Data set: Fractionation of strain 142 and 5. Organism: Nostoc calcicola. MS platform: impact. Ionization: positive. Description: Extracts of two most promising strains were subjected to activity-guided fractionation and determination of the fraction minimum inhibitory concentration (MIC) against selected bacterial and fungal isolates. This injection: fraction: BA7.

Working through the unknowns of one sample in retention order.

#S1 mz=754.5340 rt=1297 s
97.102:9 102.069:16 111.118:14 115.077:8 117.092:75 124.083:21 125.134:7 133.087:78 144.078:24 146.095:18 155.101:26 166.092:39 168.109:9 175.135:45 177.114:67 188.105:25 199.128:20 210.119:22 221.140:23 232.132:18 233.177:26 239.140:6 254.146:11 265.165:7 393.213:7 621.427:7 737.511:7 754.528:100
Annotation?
Fragments with one fitting formula: 125.134 C9H17+, 111.118 C8H15+, 97.102 C7H13+.

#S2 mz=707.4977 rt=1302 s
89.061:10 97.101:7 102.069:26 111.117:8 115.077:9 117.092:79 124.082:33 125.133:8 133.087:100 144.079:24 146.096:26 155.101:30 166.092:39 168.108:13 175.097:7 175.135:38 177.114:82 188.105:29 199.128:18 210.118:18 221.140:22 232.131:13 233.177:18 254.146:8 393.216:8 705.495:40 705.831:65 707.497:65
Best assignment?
Fragments with one fitting formula: 125.133 C9H17+, 111.117 C8H15+, 97.101 C7H13+, 89.061 C4H9O2+.

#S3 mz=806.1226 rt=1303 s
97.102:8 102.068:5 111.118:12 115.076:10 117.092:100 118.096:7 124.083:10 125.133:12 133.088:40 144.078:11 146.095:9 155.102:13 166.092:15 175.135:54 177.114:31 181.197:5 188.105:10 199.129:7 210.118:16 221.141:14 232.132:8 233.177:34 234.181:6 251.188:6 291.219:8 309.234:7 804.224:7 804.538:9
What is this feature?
Fragments with one fitting formula: 125.133 C9H17+, 111.118 C8H15+, 97.102 C7H13+.

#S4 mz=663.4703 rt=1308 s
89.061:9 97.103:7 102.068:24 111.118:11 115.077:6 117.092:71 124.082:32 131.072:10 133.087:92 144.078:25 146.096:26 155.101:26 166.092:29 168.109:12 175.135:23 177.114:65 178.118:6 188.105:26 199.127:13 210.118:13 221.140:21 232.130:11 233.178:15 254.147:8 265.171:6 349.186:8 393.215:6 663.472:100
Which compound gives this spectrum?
Tentative composition C33H68NaO11+. Estimated probability 0.50.
Peak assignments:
89.061 = C4H9O2+
97.103 = C7H13+
111.118 = C8H15+
115.077 = C6H11O2+
117.092 = C6H13O2+
175.135 = C9H19O3+
233.178 = C12H25O4+
393.215 = C16H34NaO9+
663.472 = C33H68NaO11+ (precursor)

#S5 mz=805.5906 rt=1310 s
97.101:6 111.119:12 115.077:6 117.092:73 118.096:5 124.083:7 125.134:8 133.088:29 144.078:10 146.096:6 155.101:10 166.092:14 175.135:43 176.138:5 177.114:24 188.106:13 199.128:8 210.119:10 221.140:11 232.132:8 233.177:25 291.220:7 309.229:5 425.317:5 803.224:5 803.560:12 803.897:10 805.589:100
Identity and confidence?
Fragments with one fitting formula: 125.134 C9H17+, 111.119 C8H15+, 97.101 C7H13+.

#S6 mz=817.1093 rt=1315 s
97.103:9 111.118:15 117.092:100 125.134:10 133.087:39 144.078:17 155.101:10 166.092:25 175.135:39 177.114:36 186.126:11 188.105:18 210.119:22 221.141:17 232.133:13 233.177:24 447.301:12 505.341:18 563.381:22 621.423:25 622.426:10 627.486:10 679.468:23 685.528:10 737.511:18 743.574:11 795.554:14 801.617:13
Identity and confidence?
Fragments with one fitting formula: 125.134 C9H17+, 111.118 C8H15+, 97.103 C7H13+.

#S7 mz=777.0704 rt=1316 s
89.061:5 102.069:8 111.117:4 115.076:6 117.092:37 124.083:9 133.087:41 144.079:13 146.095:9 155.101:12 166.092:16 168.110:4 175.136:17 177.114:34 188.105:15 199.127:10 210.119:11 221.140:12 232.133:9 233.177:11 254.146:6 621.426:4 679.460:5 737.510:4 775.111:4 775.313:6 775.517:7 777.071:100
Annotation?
Fragments with one fitting formula: 111.117 C8H15+, 89.061 C4H9O2+.

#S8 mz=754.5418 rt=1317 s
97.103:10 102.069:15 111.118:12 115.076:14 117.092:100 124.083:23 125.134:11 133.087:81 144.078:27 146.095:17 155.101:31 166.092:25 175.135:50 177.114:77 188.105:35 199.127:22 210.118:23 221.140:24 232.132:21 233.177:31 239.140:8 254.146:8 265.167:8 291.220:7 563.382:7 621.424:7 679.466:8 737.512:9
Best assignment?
Formula candidates: C42H77NO8P+ 0.41. Fragments with one fitting formula: 125.134 C9H17+, 111.118 C8H15+, 97.103 C7H13+.
